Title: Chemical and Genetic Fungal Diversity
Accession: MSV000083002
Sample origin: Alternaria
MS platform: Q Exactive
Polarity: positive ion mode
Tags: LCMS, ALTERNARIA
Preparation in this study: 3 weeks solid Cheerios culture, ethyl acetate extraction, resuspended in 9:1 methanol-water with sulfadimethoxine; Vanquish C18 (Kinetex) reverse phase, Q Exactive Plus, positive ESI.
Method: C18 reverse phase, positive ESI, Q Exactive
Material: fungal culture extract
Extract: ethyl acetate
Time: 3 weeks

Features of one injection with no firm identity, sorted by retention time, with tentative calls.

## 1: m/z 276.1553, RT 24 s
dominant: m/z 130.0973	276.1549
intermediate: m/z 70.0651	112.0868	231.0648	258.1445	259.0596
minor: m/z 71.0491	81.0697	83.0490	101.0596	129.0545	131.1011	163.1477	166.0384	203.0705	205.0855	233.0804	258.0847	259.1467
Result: Ion formula probably C11H22N3O5+. This scan alone may not settle the call. Confidence 0.72.
Fragment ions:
  276.1549 = C11H22N3O5+ precursor
  258.1445 = C11H20N3O4+ (H2O lost)
  130.0973 = C5H12N3O+
  129.0545 = C6H9O3+
  112.0868 = C5H10N3+
  101.0596 = C5H9O2+
  83.0490 = C5H7O+
  71.0491 = C4H7O+
  70.0651 = C4H8N+

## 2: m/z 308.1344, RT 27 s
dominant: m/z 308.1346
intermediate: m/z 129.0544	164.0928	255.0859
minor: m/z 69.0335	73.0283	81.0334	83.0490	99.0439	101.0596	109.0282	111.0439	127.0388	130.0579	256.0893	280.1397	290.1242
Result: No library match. No confident formula. Losses from the precursor: H2O to 290.1242. Fragments with one fitting formula: 164.0928 C7H10N5+, 129.0544 C6H9O3+, 127.0388 C6H7O3+, 111.0439 C6H7O2+, 101.0596 C5H9O2+, 99.0439 C5H7O2+, 83.0490 C5H7O+, 73.0283 C3H5O2+.

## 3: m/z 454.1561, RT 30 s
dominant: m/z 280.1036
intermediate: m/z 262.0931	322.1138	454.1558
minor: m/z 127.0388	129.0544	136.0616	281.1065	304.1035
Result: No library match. Tentative formulas, best first: C18H24N5O9+ (score 0.51, explains 85%). The first would be C18H23N5O9 as [M+H]+. Assuming C18H24N5O9+: fragment formulas: 304.1035 C13H14N5O4+, 280.1036 C11H14N5O4+, 262.0931 C11H12N5O3+, 136.0616 C5H6N5+, 127.0388 C6H7O3+. Losses from the precursor: C5H8O4 to 322.1138.

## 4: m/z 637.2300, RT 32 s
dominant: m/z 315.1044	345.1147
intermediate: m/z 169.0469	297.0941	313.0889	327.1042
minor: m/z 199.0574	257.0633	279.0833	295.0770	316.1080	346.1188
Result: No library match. Tentative formulas, best first: C25H42NaO17+ (score 0.65, explains 94%). The first would be C25H42O17 as [M+Na]+. Assuming C25H42NaO17+: fragment formulas: 345.1147 C13H22NaO9+, 327.1042 C13H20NaO8+, 315.1044 C12H20NaO8+, 313.0889 C12H18NaO8+, 297.0941 C12H18NaO7+, 279.0833 C12H16NaO6+, 199.0574 C7H12NaO5+, 169.0469 C6H10NaO4+.

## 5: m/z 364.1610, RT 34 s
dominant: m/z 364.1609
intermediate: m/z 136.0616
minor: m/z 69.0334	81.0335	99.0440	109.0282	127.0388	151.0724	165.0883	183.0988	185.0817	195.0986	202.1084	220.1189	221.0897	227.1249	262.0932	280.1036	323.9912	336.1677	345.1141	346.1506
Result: Ion formula C16H22N5O5+; adduct and structure open. Confidence 1.00.
Fragment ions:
  364.1609 = C16H22N5O5+ precursor
  346.1506 = C16H20N5O4+ (H2O lost)
  280.1036 = C11H14N5O4+ (C5H8O lost)
  262.0932 = C11H12N5O3+
  221.0897 = C9H11N5O2+•
  220.1189 = C10H14N5O+
  202.1084 = C10H12N5+
  185.0817 = C10H9N4+
  136.0616 = C5H6N5+
  127.0388 = C6H7O3+
  109.0282 = C6H5O2+
  99.0440 = C5H7O2+
  81.0335 = C5H5O+
  69.0334 = C4H5O+
Ranked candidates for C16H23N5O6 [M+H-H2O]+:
  Zeatin-o-glucoside, CC(=CCNc1ncnc2nc[nH]c12)COC1OC(CO)C(O)C(O)C1O 0.30
  other 0.70

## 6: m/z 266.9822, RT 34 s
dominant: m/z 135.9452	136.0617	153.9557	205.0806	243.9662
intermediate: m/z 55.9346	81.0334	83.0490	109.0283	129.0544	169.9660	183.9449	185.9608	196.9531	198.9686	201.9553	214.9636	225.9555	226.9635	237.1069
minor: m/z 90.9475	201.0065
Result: Reads as inorganic or metal-containing ion. Confidence 0.80.

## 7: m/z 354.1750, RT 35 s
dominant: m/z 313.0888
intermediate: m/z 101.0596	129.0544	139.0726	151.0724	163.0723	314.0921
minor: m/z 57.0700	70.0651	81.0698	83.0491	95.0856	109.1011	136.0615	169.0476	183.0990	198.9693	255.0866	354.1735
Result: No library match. No confident formula. Fragments with one fitting formula: 129.0544 C6H9O3+, 101.0596 C5H9O2+, 95.0856 C7H11+, 83.0491 C5H7O+, 81.0698 C6H9+, 70.0651 C4H8N+.

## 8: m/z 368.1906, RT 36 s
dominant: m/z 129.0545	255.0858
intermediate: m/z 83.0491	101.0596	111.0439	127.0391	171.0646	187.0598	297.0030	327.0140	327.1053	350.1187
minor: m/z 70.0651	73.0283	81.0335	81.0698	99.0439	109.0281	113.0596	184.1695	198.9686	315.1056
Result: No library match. No confident formula. Fragments with one fitting formula: 129.0545 C6H9O3+, 127.0391 C6H7O3+, 113.0596 C6H9O2+, 111.0439 C6H7O2+, 109.0281 C6H5O2+, 101.0596 C5H9O2+, 99.0439 C5H7O2+, 83.0491 C5H7O+, 81.0698 C6H9+, 81.0335 C5H5O+, 73.0283 C3H5O2+, 70.0651 C4H8N+.

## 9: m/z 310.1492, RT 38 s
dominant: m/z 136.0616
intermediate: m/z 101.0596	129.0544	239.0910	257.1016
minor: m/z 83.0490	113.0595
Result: Ion C12H24NO8+, likely [M+NH4]+ of C12H20O8; structure open. Confidence 0.78.
Fragment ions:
  257.1016 = C12H17O6+ (2 H2O + NH3 lost)
  239.0910 = C12H15O5+ (H9NO3 lost)
  129.0544 = C6H9O3+
  101.0596 = C5H9O2+
  83.0490 = C5H7O+

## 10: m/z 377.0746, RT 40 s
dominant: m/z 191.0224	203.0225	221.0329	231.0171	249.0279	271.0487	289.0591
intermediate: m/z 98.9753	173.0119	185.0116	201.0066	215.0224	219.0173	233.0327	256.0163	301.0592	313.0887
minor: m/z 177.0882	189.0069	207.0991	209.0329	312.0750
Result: Reads as metal adduct ion. Confidence 0.51.

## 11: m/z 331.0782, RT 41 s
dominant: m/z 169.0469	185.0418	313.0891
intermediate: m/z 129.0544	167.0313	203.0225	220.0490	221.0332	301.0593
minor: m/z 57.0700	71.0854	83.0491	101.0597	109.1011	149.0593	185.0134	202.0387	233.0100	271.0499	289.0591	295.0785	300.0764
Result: Ion formula probably C12H20KO8+. Another ion of the same compound would help confirm this.

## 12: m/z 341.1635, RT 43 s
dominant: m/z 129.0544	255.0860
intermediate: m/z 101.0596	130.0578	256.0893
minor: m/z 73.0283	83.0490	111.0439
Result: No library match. No confident formula. Fragments with one fitting formula: 129.0544 C6H9O3+, 101.0596 C5H9O2+, 83.0490 C5H7O+, 73.0283 C3H5O2+.

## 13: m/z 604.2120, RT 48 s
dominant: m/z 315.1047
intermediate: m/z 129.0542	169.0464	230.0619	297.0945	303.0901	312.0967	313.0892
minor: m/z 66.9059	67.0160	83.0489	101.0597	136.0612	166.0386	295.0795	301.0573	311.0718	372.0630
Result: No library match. No confident formula. Fragments with one fitting formula: 129.0542 C6H9O3+, 101.0597 C5H9O2+.

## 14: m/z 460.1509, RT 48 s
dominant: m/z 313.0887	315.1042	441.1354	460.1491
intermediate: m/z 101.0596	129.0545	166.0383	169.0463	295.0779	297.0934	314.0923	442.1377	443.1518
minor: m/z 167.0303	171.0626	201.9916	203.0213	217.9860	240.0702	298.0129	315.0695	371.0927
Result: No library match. No confident formula. Fragments with one fitting formula: 129.0545 C6H9O3+, 101.0596 C5H9O2+.

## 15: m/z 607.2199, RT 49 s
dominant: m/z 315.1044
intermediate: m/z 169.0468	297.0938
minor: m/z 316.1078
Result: Ion formula probably C24H40NaO16+. Confidence 0.83.
Fragment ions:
  315.1044 = C12H20NaO8+
  297.0938 = C12H18NaO7+
  169.0468 = C6H10NaO4+

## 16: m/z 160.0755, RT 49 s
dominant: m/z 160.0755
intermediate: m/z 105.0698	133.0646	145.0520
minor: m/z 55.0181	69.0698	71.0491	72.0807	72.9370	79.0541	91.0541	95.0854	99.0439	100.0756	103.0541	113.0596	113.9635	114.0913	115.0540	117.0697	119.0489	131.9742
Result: Ion formula probably C10H10NO+. Confidence 0.63.
Fragment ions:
  160.0755 = C10H10NO+ precursor
  145.0520 = C9H7NO+•
  133.0646 = C9H9O+ (HCN lost)
  119.0489 = C8H7O+ (C2H3N lost)
  117.0697 = C9H9+ (HNCO lost)
  115.0540 = C9H7+ (CH3NO lost)
  105.0698 = C8H9+ (C2HNO lost)
  103.0541 = C8H7+ (C2H3NO lost)
  91.0541 = C7H7+ (C3H3NO lost)
  79.0541 = C6H7+ (C4H3NO lost)
  71.0491 = C4H7O+ (C6H3N lost)
  55.0181 = C3H3O+

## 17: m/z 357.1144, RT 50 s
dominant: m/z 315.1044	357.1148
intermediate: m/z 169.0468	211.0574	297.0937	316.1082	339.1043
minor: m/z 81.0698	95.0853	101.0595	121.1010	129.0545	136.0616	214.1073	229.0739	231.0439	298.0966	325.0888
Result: Ion C14H22NaO9+, likely [M+Na]+ of C14H22O9; structure open. Confidence 0.77.
Fragment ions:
  357.1148 = C14H22NaO9+ precursor
  339.1043 = C14H20NaO8+ (H2O lost)
  315.1044 = C12H20NaO8+ (C2H2O lost)
  297.0937 = C12H18NaO7+ (C2H4O2 lost)
  211.0574 = C8H12NaO5+
  169.0468 = C6H10NaO4+
  129.0545 = C6H9O3+
  101.0595 = C5H9O2+
  95.0853 = C7H11+

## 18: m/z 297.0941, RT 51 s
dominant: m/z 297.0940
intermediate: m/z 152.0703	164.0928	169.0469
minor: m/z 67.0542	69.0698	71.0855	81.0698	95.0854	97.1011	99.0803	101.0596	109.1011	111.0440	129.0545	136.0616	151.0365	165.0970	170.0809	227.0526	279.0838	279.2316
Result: Ion formula C12H18NaO7+; adduct and structure open. Another ion of the same compound would help confirm this.

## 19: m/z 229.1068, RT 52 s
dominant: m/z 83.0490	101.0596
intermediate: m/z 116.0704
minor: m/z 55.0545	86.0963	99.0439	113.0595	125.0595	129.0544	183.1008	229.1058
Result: Ion C11H17O5+, likely [M+H]+ of C11H16O5; structure open. Confidence 0.82.
Fragment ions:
  229.1058 = C11H17O5+ precursor
  129.0544 = C6H9O3+
  113.0595 = C6H9O2+
  101.0596 = C5H9O2+
  83.0490 = C5H7O+
  55.0545 = C4H7+
Ranked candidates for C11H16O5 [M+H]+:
  CC=C(C)C(=O)OCC12COC(OC1)OC2 0.09
  2-(2-hydroxyoxan-2-yl)-3-methoxy-4-methyl-2H-furan-5-one, COC1=C(C)C(=O)OC1C1(O)CCCCO1 0.05
  other 0.86

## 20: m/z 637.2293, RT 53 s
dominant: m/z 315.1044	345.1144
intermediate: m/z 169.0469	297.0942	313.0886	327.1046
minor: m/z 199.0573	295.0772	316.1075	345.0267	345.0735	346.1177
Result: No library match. Tentative formulas, best first: C25H42NaO17+ (score 0.21, explains 94%); C30H38N4NaO8S+ (score 0.16, explains 100%).

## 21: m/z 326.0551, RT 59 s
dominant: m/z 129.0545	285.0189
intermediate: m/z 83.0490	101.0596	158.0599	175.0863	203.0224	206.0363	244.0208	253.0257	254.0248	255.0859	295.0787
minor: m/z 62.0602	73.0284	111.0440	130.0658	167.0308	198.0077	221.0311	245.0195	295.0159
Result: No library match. No confident formula. Fragments with one fitting formula: 129.0545 C6H9O3+, 111.0440 C6H7O2+, 101.0596 C5H9O2+, 83.0490 C5H7O+, 73.0284 C3H5O2+, 62.0602 C2H8NO+.

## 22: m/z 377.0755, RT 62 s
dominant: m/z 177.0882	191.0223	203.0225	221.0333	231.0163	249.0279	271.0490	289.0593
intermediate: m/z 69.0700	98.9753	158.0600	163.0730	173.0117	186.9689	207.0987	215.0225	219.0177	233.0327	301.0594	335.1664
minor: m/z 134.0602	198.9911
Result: Reads as metal adduct ion. Confidence 0.51.
